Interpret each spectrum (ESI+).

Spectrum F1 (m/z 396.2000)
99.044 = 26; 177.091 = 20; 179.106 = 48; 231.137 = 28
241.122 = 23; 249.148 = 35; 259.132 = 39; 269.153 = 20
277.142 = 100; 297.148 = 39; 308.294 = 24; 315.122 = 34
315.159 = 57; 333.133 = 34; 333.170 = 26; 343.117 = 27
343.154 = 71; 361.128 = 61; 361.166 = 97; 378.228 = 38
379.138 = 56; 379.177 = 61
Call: Likely formula C20H26O7 ([M+NH4]+, ion C20H30NO7+). This scan alone may not settle the call. Retention time: 5.2 min.
Peak assignments: 343.154 C20H23O5+; 333.170 C19H25O5+; 333.133 C18H21O6+; 315.159 C19H23O4+; 315.122 C18H19O5+; 297.148 C19H21O3+; 277.142 C16H21O4+; 269.153 C18H21O2+; 259.132 C16H19O3+; 249.148 C15H21O3+; 231.137 C15H19O2+; 179.106 C11H15O2+; 177.091 C11H13O2+; 99.044 C5H7O2+

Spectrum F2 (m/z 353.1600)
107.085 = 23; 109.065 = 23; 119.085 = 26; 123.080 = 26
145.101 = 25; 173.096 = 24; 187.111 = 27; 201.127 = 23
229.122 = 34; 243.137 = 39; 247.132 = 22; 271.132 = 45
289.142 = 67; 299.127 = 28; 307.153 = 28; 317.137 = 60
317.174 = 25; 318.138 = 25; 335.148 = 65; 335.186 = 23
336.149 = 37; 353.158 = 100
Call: Likely formula C18H24O7 ([M+H]+, ion C18H25O7+). Retention time: 5.3 min.
Peak assignments: 353.158 C18H25O7+ (precursor); 335.148 C18H23O6+; 317.137 C18H21O5+; 307.153 C17H23O5+; 299.127 C18H19O4+; 289.142 C17H21O4+; 271.132 C17H19O3+; 247.132 C15H19O3+; 243.137 C16H19O2+; 229.122 C15H17O2+; 201.127 C14H17O+; 187.111 C13H15O+; 173.096 C12H13O+; 123.080 C8H11O+; 119.085 C9H11+; 109.065 C7H9O+; 107.085 C8H11+

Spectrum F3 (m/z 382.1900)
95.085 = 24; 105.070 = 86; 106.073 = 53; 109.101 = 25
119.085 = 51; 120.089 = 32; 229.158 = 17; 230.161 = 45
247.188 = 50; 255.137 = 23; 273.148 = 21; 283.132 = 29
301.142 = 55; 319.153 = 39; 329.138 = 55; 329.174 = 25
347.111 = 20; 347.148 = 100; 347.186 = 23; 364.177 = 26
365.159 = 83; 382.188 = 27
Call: Likely metal adduct ion. Retention time: 5.3 min.
